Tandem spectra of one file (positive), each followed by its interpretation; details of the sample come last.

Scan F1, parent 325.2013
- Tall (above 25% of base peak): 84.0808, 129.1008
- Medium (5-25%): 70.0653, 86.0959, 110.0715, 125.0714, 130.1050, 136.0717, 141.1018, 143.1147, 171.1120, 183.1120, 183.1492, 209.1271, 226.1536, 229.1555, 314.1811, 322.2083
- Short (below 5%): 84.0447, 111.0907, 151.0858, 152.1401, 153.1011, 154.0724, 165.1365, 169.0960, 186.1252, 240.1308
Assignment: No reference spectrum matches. No confident formula. Low-mass fragments fit 125.0714 C6H9N2O+, 86.0959 C5H12N+, 84.0808 C5H10N+, 70.0653 C4H8N+. Commonly read as 84.0808 (lysine or pipecolate immonium), though other structures fit. Eluted at 189 s.

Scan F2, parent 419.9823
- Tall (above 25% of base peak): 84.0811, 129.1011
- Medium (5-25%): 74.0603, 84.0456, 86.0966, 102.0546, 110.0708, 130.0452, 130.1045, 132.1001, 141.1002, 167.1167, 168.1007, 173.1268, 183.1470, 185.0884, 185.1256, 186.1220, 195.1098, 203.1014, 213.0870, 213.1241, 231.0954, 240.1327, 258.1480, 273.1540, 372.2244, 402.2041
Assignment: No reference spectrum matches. No confident formula. Low-mass fragments fit 102.0546 C4H8NO2+, 86.0966 C5H12N+, 84.0811 C5H10N+, 74.0603 C3H8NO+. Commonly read as 86.0966 (leucine or isoleucine immonium), 84.0811 (lysine or pipecolate immonium), though other structures fit. Eluted at 190 s.

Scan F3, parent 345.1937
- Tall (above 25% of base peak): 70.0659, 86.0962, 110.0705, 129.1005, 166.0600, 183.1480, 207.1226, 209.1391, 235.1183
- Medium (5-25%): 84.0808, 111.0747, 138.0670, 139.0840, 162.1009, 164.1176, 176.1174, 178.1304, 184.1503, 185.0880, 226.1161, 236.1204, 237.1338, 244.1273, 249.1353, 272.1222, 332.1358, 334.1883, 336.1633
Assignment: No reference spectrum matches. No confident formula. Low-mass fragments fit 86.0962 C5H12N+, 84.0808 C5H10N+, 70.0659 C4H8N+. Commonly read as 86.0962 (leucine or isoleucine immonium), 84.0808 (lysine or pipecolate immonium), 70.0659 (proline immonium), though other structures fit. Eluted at 198 s.

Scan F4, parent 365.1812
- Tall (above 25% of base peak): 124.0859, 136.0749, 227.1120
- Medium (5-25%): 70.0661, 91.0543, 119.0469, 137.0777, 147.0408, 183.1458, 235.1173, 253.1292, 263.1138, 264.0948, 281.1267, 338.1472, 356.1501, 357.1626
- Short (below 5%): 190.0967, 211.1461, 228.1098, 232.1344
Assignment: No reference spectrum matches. No confident formula. Low-mass fragments fit 91.0543 C7H7+, 70.0661 C4H8N+. Commonly read as 91.0543 (benzyl or tropylium), though other structures fit. Eluted at 158 s.

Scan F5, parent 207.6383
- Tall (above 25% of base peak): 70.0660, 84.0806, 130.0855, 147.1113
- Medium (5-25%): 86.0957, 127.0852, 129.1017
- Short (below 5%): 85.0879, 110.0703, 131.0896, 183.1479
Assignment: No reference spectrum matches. No confident formula. Eluted at 28 s.

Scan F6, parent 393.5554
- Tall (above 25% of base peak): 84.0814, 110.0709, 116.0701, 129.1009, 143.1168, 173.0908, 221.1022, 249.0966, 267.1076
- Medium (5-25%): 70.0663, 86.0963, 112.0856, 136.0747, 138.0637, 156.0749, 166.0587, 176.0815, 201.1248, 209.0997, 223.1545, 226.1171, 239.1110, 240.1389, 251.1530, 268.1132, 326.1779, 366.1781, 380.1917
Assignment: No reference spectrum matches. No confident formula. Low-mass fragments fit 116.0701 C5H10NO2+, 86.0963 C5H12N+, 84.0814 C5H10N+. Commonly read as 86.0963 (leucine or isoleucine immonium), 84.0814 (lysine or pipecolate immonium), though other structures fit. Eluted at 192 s.

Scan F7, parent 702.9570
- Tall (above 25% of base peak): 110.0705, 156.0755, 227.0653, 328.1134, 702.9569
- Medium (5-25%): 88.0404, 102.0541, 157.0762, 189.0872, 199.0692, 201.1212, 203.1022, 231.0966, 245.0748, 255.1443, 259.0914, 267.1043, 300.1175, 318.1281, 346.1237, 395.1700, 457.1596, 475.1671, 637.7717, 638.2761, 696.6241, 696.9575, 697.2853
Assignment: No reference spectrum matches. No confident formula. Low-mass fragments fit 102.0541 C4H8NO2+. Eluted at 188 s.

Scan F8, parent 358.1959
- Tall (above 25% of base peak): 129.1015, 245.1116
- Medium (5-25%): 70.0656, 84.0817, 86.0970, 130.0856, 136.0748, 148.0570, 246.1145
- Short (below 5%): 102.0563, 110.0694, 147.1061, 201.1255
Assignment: Ion formula probably C16H28N3O6+. This scan alone may not settle the call. (p = 0.72). Eluted at 54 s.
Peaks:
  70.0656 C4H8N+
  86.0970 C5H12N+
  110.0694 C5H8N3+
  130.0856 C6H12NO2+
  136.0748 C8H10NO+
  245.1116 C10H17N2O5+

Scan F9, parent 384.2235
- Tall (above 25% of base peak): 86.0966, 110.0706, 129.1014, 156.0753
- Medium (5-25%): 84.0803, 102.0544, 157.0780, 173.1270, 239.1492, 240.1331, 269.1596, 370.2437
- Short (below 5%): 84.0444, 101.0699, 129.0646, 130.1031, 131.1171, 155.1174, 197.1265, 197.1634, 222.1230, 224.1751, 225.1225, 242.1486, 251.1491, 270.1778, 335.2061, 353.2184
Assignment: C17H30N5O5+; most likely C17H29N5O5 as [M+H]+. No structure assigned. (p = 0.84). Eluted at 180 s.
Structure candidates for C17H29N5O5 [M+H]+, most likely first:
  CC(C)CC(NC(=O)C(N)C(C)CO)C(=O)NC(Cc1cnc[nH]1)C(=O)O (in silico), p=0.14
  CCC(C)C(NC(=O)C(N)C(C)CO)C(=O)NC(Cc1cnc[nH]1)C(=O)O (in silico), p=0.04
  other, p=0.82
Peaks:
  84.0803 C5H10N+
  86.0966 C5H12N+
  102.0544 C4H8NO2+
  110.0706 C5H8N3+
  156.0753 C6H10N3O2+
  173.1270 C8H17N2O2+
  197.1265 C10H17N2O2+
  239.1492 C11H19N4O2+
  240.1331 C11H18N3O3+
  269.1596 C12H21N4O3+

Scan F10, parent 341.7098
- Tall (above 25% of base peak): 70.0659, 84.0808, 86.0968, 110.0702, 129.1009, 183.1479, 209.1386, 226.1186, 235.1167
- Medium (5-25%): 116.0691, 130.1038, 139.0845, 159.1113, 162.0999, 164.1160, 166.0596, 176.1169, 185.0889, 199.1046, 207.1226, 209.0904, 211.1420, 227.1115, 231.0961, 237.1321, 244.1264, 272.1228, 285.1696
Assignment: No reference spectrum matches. No confident formula. Low-mass fragments fit 116.0691 C5H10NO2+, 86.0968 C5H12N+, 84.0808 C5H10N+, 70.0659 C4H8N+. Commonly read as 86.0968 (leucine or isoleucine immonium), 84.0808 (lysine or pipecolate immonium), 70.0659 (proline immonium), though other structures fit. Eluted at 198 s.

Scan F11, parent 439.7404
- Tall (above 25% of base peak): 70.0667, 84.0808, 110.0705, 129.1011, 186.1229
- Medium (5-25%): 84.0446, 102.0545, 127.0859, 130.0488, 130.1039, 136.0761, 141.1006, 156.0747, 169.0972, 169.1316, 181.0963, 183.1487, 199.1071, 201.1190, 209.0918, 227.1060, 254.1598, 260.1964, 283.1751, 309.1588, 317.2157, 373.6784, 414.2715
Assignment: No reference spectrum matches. No confident formula. Low-mass fragments fit 136.0761 C8H10NO+, 130.0488 C5H8NO3+, 102.0545 C4H8NO2+, 84.0808 C5H10N+, 84.0446 C4H6NO+. Commonly read as 84.0808 (lysine or pipecolate immonium), 84.0446 (glutamate or glutamine fragment), though other structures fit. Eluted at 202 s.

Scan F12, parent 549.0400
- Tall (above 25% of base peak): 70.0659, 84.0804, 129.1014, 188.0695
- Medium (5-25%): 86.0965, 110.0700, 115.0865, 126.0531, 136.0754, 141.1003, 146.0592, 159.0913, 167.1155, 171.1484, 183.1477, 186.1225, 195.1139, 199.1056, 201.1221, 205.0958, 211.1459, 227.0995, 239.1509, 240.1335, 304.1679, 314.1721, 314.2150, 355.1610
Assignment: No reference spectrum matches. No confident formula. Low-mass fragments fit 115.0865 C5H11N2O+, 86.0965 C5H12N+, 84.0804 C5H10N+, 70.0659 C4H8N+. Commonly read as 86.0965 (leucine or isoleucine immonium), 84.0804 (lysine or pipecolate immonium), 70.0659 (proline immonium), though other structures fit. Eluted at 201 s.

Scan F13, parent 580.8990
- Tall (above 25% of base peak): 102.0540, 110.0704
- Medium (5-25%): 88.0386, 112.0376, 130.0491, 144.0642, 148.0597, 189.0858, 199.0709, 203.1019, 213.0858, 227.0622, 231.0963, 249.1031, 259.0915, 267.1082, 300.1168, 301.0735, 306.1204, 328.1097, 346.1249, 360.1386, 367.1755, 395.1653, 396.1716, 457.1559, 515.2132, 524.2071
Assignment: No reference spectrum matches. No confident formula. Low-mass fragments fit 130.0491 C5H8NO3+, 102.0540 C4H8NO2+, 88.0386 C3H6NO2+. Eluted at 182 s.

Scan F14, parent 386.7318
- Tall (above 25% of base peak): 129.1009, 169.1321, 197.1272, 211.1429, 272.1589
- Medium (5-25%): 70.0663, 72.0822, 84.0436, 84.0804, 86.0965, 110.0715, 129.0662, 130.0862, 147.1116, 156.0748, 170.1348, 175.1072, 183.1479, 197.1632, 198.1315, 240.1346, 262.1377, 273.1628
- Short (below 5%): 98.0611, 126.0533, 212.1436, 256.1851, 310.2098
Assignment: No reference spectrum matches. No confident formula. Low-mass fragments fit 130.0862 C6H12NO2+, 86.0965 C5H12N+, 84.0804 C5H10N+, 84.0436 C4H6NO+. Commonly read as 86.0965 (leucine or isoleucine immonium), 84.0804 (lysine or pipecolate immonium), though other structures fit. Eluted at 183 s.

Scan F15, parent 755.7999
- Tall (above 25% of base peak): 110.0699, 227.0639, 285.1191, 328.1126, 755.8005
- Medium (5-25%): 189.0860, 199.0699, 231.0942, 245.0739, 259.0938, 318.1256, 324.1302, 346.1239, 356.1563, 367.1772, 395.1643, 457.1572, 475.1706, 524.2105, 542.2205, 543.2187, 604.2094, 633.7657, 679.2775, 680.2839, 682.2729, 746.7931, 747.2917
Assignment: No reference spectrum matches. No confident formula. Eluted at 178 s.

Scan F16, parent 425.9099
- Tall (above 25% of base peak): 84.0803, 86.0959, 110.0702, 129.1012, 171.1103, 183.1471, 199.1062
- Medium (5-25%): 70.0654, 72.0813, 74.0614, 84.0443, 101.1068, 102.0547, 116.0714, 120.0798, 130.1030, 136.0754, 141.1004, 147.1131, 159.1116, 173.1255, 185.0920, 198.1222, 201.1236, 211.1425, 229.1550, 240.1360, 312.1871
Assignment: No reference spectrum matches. No confident formula. Low-mass fragments fit 120.0798 C8H10N+, 102.0547 C4H8NO2+, 101.1068 C5H13N2+, 86.0959 C5H12N+, 84.0803 C5H10N+, 84.0443 C4H6NO+, 72.0813 C4H10N+, 70.0654 C4H8N+. Commonly read as 120.0798 (phenylalanine immonium), 86.0959 (leucine or isoleucine immonium), 84.0803 (lysine or pipecolate immonium), though other structures fit. Eluted at 194 s.

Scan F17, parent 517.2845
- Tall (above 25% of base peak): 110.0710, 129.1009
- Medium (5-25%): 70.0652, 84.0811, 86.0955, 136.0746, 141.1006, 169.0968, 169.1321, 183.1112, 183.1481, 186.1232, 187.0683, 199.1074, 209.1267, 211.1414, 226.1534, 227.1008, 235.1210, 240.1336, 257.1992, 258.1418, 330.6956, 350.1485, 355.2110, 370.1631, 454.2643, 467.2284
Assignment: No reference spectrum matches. No confident formula. Low-mass fragments fit 86.0955 C5H12N+, 84.0811 C5H10N+, 70.0652 C4H8N+. Commonly read as 86.0955 (leucine or isoleucine immonium), 84.0811 (lysine or pipecolate immonium), 70.0652 (proline immonium), though other structures fit. Eluted at 200 s.

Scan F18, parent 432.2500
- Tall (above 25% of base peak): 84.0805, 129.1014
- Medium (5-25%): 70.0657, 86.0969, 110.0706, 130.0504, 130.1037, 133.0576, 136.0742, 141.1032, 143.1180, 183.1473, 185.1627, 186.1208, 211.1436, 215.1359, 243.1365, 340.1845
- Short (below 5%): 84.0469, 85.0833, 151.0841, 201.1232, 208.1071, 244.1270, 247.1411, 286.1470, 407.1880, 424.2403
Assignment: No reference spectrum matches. No confident formula. Low-mass fragments fit 143.1180 C7H15N2O+, 86.0969 C5H12N+, 84.0805 C5H10N+, 70.0657 C4H8N+. Commonly read as 86.0969 (leucine or isoleucine immonium), 84.0805 (lysine or pipecolate immonium), though other structures fit. Eluted at 189 s.

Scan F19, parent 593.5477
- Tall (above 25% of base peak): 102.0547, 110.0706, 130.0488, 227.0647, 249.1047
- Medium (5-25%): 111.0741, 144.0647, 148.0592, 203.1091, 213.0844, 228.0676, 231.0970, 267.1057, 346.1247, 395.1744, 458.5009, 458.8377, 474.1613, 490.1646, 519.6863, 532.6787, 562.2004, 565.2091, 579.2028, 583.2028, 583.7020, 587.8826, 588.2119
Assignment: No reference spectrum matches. No confident formula. Low-mass fragments fit 144.0647 C6H10NO3+, 130.0488 C5H8NO3+, 102.0547 C4H8NO2+. Eluted at 182 s.

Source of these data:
Source given for the study: food metagenome
MS platform: maXis
Sample: material: food; method: C18 reverse phase, positive ESI, maXis Impact HD; extract: ethanol-water
Study: GFOP - Food - Plate1-26;28
Keywords: Food, Global FoodOmics, GFOP, Beverage
